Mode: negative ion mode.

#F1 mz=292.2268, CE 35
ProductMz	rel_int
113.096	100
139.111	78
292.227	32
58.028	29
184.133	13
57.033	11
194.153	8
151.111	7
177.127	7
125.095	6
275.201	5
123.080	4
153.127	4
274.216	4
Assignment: Composition C18H30NO2-; not identified further. Some main peaks are unassigned, so the spectrum may be mixed. It comes off at 98 s.

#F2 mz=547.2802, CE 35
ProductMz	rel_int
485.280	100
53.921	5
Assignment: Tentative formulas, best first: C30H44O7P- 0.42. It comes off at 106 s.

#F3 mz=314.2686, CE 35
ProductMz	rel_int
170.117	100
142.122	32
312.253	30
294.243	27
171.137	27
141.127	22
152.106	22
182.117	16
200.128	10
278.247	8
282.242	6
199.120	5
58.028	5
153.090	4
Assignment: Composition C18H36NO3-; not identified further. Some main peaks are unassigned, so the spectrum may be mixed. It comes off at 107 s.

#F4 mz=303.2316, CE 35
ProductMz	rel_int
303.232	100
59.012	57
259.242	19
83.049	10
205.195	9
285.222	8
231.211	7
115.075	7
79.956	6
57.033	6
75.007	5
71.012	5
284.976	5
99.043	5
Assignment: Composition C20H31O2-; not identified further. It comes off at 109 s.

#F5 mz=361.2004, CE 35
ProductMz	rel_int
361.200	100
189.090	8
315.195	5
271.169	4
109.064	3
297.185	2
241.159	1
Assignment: Composition C21H29O5-; not identified further. Class: Steroids and steroid derivatives. Confidence 0.99. It comes off at 109 s.
Assigned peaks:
  241.159 = C17H21O-
  271.169 = C18H23O2- (C3H6O3 lost)
  297.185 = C20H25O2- (CH2O2 + H2O lost)
  315.195 = C20H27O3- (CH2O2 lost)
  361.200 = C21H29O5- (precursor)

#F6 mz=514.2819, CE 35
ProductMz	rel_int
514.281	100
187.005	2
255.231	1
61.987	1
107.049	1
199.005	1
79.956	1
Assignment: Ion formula probably C26H44NO7S-. A better scan would help confirm this. It comes off at 115 s.

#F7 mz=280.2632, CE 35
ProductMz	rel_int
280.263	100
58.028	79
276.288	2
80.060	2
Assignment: Ion formula probably C18H34NO-. It comes off at 115 s.

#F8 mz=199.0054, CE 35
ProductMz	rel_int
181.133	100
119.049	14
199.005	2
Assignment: Composition C8H7O4S-; not identified further. A better scan would help confirm this. Some main peaks are unassigned, so the spectrum may be mixed. The spectrum may be mixed. It comes off at 118 s.

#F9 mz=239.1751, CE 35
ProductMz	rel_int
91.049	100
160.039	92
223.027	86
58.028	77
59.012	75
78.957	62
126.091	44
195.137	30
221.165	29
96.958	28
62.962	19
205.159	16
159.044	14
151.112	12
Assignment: Precursor loses H2O to 221.165. It comes off at 118 s.

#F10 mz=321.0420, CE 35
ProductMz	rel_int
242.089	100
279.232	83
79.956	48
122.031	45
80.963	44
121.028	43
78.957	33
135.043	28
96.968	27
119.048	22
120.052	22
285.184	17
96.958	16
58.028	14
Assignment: C15H13O6S-; most likely C15H14O6S as [M-H]-. No structure assigned. Some main peaks are unassigned, so the spectrum may be mixed. It comes off at 123 s.

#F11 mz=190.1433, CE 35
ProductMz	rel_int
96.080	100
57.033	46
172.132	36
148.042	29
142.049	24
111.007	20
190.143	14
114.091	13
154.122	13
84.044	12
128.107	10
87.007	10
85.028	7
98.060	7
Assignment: Composition C9H20NO3-; not identified further. A better scan would help confirm this. It comes off at 123 s.

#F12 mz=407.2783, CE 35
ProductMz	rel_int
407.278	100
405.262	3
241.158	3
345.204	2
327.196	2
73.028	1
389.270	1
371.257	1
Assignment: Composition C24H39O5-; not identified further. It comes off at 124 s.

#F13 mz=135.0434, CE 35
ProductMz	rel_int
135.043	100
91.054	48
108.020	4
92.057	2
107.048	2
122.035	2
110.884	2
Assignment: Precursor loses CO2 to 91.054. Low-mass fragments fit 108.020 C4H2N3O-. It comes off at 129 s.

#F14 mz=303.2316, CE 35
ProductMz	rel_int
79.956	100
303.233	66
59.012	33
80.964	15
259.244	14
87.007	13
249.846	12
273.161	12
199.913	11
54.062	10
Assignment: Ion formula probably C20H31O2-. Some main peaks are unassigned, so the spectrum may be mixed. It comes off at 132 s.

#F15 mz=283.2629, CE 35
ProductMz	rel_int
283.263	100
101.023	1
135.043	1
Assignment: Composition C18H35O2-; not identified further. It comes off at 135 s.

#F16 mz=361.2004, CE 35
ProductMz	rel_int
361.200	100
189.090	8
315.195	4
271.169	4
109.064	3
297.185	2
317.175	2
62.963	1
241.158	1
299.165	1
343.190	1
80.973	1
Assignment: Composition C21H29O5-; not identified further. Class: Steroids and steroid derivatives. Confidence 0.99. It comes off at 135 s.
Assigned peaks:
  241.158 = C17H21O-
  271.169 = C18H23O2- (C3H6O3 lost)
  297.185 = C20H25O2- (CH2O2 + H2O lost)
  299.165 = C19H23O3- (C2H6O2 lost)
  315.195 = C20H27O3- (CH2O2 lost)
  317.175 = C19H25O4- (C2H4O lost)
  343.190 = C21H27O4- (H2O lost)
  361.200 = C21H29O5- (precursor)

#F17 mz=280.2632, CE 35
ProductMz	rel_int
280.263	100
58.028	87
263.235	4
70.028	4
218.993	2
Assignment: Composition C18H34NO-; not identified further. It comes off at 138 s.

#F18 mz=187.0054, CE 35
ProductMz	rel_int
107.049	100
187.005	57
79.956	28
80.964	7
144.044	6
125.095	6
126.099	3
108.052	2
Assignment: Ion formula probably C7H7O4S-. This spectrum alone may not be enough to confirm it. Some main peaks are unassigned, so the spectrum may be mixed. It comes off at 141 s.

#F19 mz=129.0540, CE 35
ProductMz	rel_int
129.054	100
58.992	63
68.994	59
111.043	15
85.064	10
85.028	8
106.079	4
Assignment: Precursor loses H2O to 111.043, CO2 to 85.064. It comes off at 144 s.

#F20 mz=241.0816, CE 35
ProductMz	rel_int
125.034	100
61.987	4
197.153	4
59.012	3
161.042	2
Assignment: Likely Thymidine, Cc1cn(C2CC(O)C(CO)O2)c(=O)[nH]c1=O (C10H14N2O5, [M-H]-). Class: Pyrimidine nucleosides. Confidence 0.75. It comes off at 147 s.
Chance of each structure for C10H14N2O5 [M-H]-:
  Thymidine, Cc1cn(C2CC(O)C(CO)O2)c(=O)[nH]c1=O (75%)
  not listed (25%)

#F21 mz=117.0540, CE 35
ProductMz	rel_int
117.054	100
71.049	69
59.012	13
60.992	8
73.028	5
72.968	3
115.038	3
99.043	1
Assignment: Precursor loses CH2O2 to 71.049, C4H8 to 60.992. It comes off at 147 s.

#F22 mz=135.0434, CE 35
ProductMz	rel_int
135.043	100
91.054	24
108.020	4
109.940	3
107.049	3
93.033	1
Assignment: Precursor loses CO to 107.049, CO2 to 91.054. Low-mass fragments fit 108.020 C4H2N3O-. It comes off at 153 s.

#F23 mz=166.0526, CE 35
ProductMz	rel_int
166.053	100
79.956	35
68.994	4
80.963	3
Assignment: Likely inorganic or metal-containing ion. A better scan would help confirm this. Confidence 0.78. It comes off at 153 s.

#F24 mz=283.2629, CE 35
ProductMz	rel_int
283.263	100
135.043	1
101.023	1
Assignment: Composition C18H35O2-; not identified further. It comes off at 160 s.

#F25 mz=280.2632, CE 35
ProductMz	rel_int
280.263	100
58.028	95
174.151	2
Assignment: Ion formula probably C18H34NO-. It comes off at 163 s.

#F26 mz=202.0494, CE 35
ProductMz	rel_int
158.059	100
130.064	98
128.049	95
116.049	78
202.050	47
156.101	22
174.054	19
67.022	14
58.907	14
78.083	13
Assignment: Tentatively Indole-3-pyrubate, O=C(O)C(=O)Cc1c[nH]c2ccccc12 (C11H9NO3, [M-H]-). It comes off at 166 s.

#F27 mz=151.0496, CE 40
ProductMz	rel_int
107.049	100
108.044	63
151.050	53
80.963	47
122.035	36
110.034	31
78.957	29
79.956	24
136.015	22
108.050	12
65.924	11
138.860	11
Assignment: Precursor loses HNCO to 108.044. Low-mass fragments fit 122.035 C5H4N3O-. It comes off at 166 s.

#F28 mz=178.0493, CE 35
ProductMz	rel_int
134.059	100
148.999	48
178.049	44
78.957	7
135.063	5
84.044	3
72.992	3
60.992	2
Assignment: Ion formula probably C9H8NO3-. This spectrum alone may not be enough to confirm it. It comes off at 169 s.

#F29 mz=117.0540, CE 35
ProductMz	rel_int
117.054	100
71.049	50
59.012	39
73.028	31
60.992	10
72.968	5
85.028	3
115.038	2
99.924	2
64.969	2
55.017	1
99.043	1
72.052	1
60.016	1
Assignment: Precursor loses CH2O2 to 71.049, C4H8 to 60.992. It comes off at 172 s.

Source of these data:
Sample origin: Mus musculus
Instrument: Thermo Q Exactive Orbitrap
Study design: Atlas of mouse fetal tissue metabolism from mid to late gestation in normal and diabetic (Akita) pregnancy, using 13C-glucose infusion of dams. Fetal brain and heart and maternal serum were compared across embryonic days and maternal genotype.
Material: maternal serum
Time: embryonic day 15
Genotype: wild type dam
Health: normal pregnancy (euglycemic)
Treatment: 13C-glucose infusion of dam for 3 hours
Data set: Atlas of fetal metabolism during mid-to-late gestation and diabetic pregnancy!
